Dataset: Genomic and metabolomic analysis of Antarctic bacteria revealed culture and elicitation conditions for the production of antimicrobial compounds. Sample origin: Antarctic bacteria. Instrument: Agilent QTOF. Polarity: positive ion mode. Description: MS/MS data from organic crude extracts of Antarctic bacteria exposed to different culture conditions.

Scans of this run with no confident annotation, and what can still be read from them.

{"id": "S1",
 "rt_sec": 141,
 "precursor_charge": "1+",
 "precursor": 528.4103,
 "peakList": [[57.0687,214,"C4H9+"],[71.0847,284,"C5H11+"],[73.0629,121],[85.1017,360,"C6H13+"],[87.0429,100,"C4H7O2+"],[89.0587,963,"C4H9O2+"],[90.0640,173],[99.1139,60],[117.0962,71],[133.0859,999,"C6H13O3+"],[134.0891,94],[135.1011,73,"C6H15O3+"],[141.1639,69,"C10H21+"],[177.1129,366,"C8H17O4+"],[185.1873,144],[221.1457,73],[222.1442,58],[229.2168,225,"C14H29O2+"],[265.1647,82,"C12H25O6+"],[273.2435,153,"C16H33O3+"],[327.2036,68,"C14H31O8+"],[371.2222,206],[372.2226,58],[510.3154,45],[511.3811,347,"C26H55O9+ (loss of NH3)"],[512.3370,44],[512.3851,193],[528.4078,128,"C26H58NO9+ (precursor)"]]}
Interpretation: Tentatively CCCCCCCCCCOCCOCCOCCOCCOCCOCCOCCOCCO or a related isomer (C26H54O9, [M+NH4]+). Likely class: Organooxygen compounds.
Possible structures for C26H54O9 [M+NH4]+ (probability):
CCCCCCCCCCOCCOCCOCCOCCOCCOCCOCCOCCO, p=0.69
other, p=0.31

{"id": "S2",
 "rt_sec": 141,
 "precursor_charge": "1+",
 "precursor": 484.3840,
 "peakList": [[57.0687,95,"C4H9+"],[71.0851,161,"C5H11+"],[73.0289,43,"C3H5O2+"],[83.0873,34],[85.1000,207,"C6H13+"],[86.1062,38],[89.0602,999,"C4H9O2+"],[90.0601,34],[99.1151,75,"C7H15+"],[117.0897,77,"C6H13O2+"],[133.0854,639,"C6H13O3+"],[134.0872,42],[141.1647,74,"C10H21+"],[142.1647,32],[177.1115,229,"C8H17O4+"],[179.1261,25],[185.1888,116,"C12H25O+"],[195.1179,37],[229.2130,84],[230.2190,39],[239.1509,53],[265.1562,26],[273.2368,89],[275.2459,25],[327.1973,55,"C14H31O8+"],[423.3429,54],[467.3605,203,"C24H51O8+ (loss of NH3)"],[468.3650,82]]}
Interpretation: Tentatively CCCCCCCCCCOCCOCCOCCOCCOCCOCCOCCO or a related isomer (C24H50O8, [M+NH4]+). Likely class: Organooxygen compounds.
Possible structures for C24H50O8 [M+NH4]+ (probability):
CCCCCCCCCCOCCOCCOCCOCCOCCOCCOCCO, p=0.66
other, p=0.34

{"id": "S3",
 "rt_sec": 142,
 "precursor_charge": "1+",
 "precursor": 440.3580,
 "peakList": [[57.0711,29],[71.0890,65],[85.1010,232,"C6H13+"],[89.0633,25],[133.0861,109,"C6H13O3+"],[177.1139,58],[185.1836,71],[229.2112,71],[229.9995,28],[230.2243,51],[283.1753,156,"C12H27O7+"],[284.1781,67],[406.2710,37],[410.1691,41],[423.3333,999,"C22H47O7+ (loss of NH3)"],[424.3422,219],[425.3355,44],[440.3567,411,"C22H50NO7+ (precursor)"]]}
Interpretation: Tentatively CCCCCCCCCCOCCOCCOCCOCCOCCOCCO or a related isomer (C22H46O7, [M+NH4]+). Likely class: Organooxygen compounds.
Possible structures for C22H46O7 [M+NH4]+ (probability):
CCCCCCCCCCOCCOCCOCCOCCOCCOCCO, p=0.59
CC(C)CCCCCCCOCCOCCOCCOCCOCCOCCO, p=0.05
CCCCCC(CCC)COCCOCCOCCOCCOCCOCCO, p=0.03
other, p=0.33

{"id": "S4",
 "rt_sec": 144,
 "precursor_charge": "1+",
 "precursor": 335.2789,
 "peakList": [[57.0669,59],[71.0849,54,"C5H11+"],[85.0986,107],[89.0603,999],[133.0876,451],[134.0818,26],[141.1614,101],[152.0989,71],[177.1191,57],[178.1206,70],[185.1834,52],[195.1229,312,"C8H19O5+"],[229.2103,91],[273.2396,55,"C16H33O3+ (loss of C2H6O2)"],[292.1151,24],[335.2742,290,"C18H39O5+ (precursor)"]]}
Interpretation: Ion C18H39O5+, likely [M+H]+ of C18H38O5; structure open. This scan alone may not settle the call.
Possible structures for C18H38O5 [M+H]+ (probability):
2-[2-[2-(2-decoxyethoxy)ethoxy]ethoxy]ethanol, CCCCCCCCCCOCCOCCOCCOCCO, p=0.31
2-[2-[2-[2-(8-methylnonoxy)ethoxy]ethoxy]ethoxy]ethanol, CC(C)CCCCCCCOCCOCCOCCOCCO, p=0.03
other, p=0.66

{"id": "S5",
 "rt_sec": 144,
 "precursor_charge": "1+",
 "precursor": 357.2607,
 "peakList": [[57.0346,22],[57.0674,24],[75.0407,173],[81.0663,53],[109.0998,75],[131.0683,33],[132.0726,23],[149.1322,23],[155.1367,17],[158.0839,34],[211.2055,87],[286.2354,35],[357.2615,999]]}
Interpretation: Best ion formula, uncertain: C20H37O5+. This scan alone may not settle the call.

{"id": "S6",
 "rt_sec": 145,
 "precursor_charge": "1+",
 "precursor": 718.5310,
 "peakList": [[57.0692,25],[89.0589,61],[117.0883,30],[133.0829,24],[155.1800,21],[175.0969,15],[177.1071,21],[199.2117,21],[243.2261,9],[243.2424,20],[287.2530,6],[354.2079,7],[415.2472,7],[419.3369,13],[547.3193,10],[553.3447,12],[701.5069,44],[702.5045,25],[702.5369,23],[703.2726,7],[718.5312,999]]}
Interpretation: Best ion formula, uncertain: C35H76NO13+. This scan alone may not settle the call.

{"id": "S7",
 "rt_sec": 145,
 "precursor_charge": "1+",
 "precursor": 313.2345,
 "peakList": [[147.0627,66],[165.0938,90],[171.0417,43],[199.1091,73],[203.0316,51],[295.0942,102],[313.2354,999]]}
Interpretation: The ion is C16H34NaO4+. Another ion of the same compound would help confirm this.

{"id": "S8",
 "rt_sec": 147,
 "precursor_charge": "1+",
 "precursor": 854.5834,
 "peakList": [[89.0601,19,"C4H9O2+"],[93.0719,7],[121.0613,5],[133.0847,12,"C6H13O3+"],[177.1100,12,"C8H17O4+"],[247.2062,8,"C17H27O+"],[291.2291,9,"C19H31O2+"],[445.1209,6],[837.5477,23,"C43H81O15+ (loss of NH3)"],[838.5676,10],[854.5870,999,"C43H84NO15+ (precursor)"]]}
Interpretation: Best ion formula, uncertain: C43H84NO15+.
Possible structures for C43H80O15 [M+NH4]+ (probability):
CCCCCCCCCc1ccc(OCCOCCOCCOCCOCCOCCOCCOCCOCCOCCOCCOCCOCCOCCO)cc1, p=0.42
other, p=0.58

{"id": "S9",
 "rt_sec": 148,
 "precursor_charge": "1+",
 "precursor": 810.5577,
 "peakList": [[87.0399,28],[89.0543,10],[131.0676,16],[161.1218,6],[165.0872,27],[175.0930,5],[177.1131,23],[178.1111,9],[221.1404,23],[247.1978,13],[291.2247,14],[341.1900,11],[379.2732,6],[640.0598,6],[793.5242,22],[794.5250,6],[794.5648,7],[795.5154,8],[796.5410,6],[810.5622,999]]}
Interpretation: Best ion formula, uncertain: C41H80NO14+. This scan alone may not settle the call.

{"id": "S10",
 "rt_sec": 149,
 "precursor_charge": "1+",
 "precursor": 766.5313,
 "peakList": [[57.0643,119],[71.0807,38],[87.0396,31],[89.0592,119,"C4H9O2+"],[90.0602,80],[91.0713,33],[113.0573,45],[121.0628,36,"C8H9O+"],[131.0672,51],[132.0766,54],[133.0844,155,"C6H13O3+"],[163.1063,85],[175.0888,64],[177.1118,197,"C8H17O4+"],[178.1037,36],[211.1236,78],[219.1268,57],[223.1401,96],[245.1957,48],[248.1993,59,"C16H26NO+"],[283.2094,28],[291.2271,132],[309.1808,44,"C21H25O2+"],[317.2359,77],[335.2535,51],[749.5042,233,"C39H73O13+ (loss of NH3)"],[750.5046,165,"C38H72NO13+ (loss of CH4)"],[766.5309,999,"C39H76NO13+ (precursor)"]]}
Interpretation: Best ion formula, uncertain: C39H76NO13+. This scan alone may not settle the call.

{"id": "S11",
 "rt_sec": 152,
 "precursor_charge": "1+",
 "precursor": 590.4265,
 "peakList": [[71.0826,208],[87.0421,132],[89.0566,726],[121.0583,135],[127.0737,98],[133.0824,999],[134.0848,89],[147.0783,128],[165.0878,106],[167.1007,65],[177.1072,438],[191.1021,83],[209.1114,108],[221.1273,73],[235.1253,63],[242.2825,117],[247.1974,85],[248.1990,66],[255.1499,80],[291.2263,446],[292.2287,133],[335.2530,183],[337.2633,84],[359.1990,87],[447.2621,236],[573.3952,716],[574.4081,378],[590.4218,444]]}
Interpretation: Best ion formula, uncertain: C31H60NO9+. Much of the strong signal is not assigned to this ion.

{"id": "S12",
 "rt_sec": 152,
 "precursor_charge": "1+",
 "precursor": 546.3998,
 "peakList": [[85.0995,14,"C6H13+"],[89.0563,40],[91.0705,11],[133.0824,46],[134.0858,11],[147.0737,17],[165.0857,25],[167.1052,23,"C10H15O2+"],[177.1049,37],[191.0986,16],[209.1115,37],[242.2765,12],[265.1570,11],[291.2287,26,"C19H31O2+"],[315.1768,9],[317.2402,12],[341.1935,13],[403.1734,10],[403.2305,22,"C20H35O8+"],[404.2310,20],[405.2295,10],[441.3216,9],[529.0290,9],[529.3687,332,"C29H53O8+ (loss of NH3)"],[529.8314,9],[530.3735,127],[531.3732,23],[546.3971,999,"C29H56NO8+ (precursor)"]]}
Interpretation: Ion C29H56NO8+, likely [M+NH4]+ of C29H52O8; structure open. This scan alone may not settle the call.
Possible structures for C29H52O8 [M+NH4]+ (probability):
CCCCCCCCCc1ccc(OCCOCCOCCOCCOCCOCCOCCO)cc1, p=0.39
CC(C)CCCCCCc1ccc(OCCOCCOCCOCCOCCOCCOCCO)cc1, p=0.05
other, p=0.56

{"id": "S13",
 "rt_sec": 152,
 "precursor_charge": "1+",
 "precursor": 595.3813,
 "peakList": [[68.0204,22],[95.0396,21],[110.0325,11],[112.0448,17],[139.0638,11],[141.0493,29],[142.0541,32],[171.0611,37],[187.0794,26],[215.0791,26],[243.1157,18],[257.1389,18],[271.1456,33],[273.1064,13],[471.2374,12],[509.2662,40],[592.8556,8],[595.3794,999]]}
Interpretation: Best ion formula, uncertain: C31H56NaO9+. Another ion of the same compound would help confirm this.

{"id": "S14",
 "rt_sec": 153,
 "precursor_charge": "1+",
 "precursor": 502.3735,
 "peakList": [[57.0588,67],[71.0747,390],[85.0908,170],[87.0349,170],[89.0478,951],[121.0549,246],[122.0606,129],[127.1359,96],[133.0721,999],[148.0673,79],[165.0792,423],[167.0950,54],[177.0970,168],[193.1028,55],[209.1025,175,"C8H17O6+"],[210.1064,130],[247.1903,193,"C13H27O4+"],[253.1290,66,"C10H21O7+"],[271.1365,130],[273.2001,55],[291.2147,247,"C15H31O5+"],[292.2166,58],[315.1633,102],[335.2428,74,"C17H35O6+"],[359.1909,810],[360.1943,313],[485.3373,310],[486.3362,147,"C26H48NO7+ (loss of CH4)"]]}
Interpretation: Best ion formula, uncertain: C27H52NO7+. This scan alone may not settle the call.

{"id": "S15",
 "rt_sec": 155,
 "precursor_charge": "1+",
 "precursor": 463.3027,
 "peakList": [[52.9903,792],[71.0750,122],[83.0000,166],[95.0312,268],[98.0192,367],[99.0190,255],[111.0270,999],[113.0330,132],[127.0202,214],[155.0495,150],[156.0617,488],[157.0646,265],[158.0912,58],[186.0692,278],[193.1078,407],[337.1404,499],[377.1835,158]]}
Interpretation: Best ion formula, uncertain: C25H44NaO6+. This scan alone may not settle the call.

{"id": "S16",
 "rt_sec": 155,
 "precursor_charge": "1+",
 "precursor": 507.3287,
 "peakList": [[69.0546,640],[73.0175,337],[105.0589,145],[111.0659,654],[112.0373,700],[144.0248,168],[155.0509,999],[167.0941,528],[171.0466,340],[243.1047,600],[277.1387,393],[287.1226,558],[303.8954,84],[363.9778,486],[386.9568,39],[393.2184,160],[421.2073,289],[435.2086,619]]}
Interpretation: Best ion formula, uncertain: C27H48NaO7+. Another ion of the same compound would help confirm this.

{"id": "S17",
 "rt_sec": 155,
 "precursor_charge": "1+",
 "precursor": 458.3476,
 "peakList": [[51.0107,43],[57.0581,103],[71.0724,142],[87.0291,158],[89.0468,999],[90.0482,49],[91.0617,48],[121.0521,188],[122.0577,118],[127.1376,44],[133.0718,396],[135.0728,51],[149.0833,57],[165.0797,133],[177.1006,142],[178.1004,53],[209.1001,100,"C8H17O6+"],[210.1104,48,"C11H16NO3+"],[211.1030,44],[219.1678,51],[227.1120,45],[271.1273,81],[291.2162,166,"C15H31O5+"],[292.2262,44],[315.1674,555],[316.1648,117],[441.3057,122],[442.3102,101]]}
Interpretation: Best ion formula, uncertain: C25H48NO6+. Another ion of the same compound would help confirm this.

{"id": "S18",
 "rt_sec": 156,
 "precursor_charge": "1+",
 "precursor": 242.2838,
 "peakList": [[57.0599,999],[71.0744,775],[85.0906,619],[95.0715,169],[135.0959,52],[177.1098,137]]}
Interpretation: The ion is C16H36N+. This scan alone may not settle the call.

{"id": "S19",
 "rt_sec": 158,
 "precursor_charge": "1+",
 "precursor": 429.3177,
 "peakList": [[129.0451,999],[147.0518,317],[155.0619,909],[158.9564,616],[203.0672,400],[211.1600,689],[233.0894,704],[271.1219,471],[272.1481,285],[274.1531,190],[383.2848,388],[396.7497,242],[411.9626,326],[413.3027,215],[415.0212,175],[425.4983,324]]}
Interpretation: Best ion formula, uncertain: C22H46NaO6+. Another ion of the same compound would help confirm this.
